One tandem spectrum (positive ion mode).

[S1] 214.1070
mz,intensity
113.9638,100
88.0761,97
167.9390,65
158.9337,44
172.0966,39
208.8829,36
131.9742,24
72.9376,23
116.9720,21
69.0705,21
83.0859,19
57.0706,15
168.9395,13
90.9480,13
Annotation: Tentative composition C10H16NO4+. This spectrum alone may not be enough to confirm it. Some main peaks are unassigned, so the spectrum may be mixed. Eluted at 0.1 min.

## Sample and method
Acquired on: Q Exactive
Preparation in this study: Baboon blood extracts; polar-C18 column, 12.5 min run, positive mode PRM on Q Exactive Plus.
Run type: standard
Method: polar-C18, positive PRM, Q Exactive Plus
Project: Massive UTEP BB Pos PRM 04192019
Accession: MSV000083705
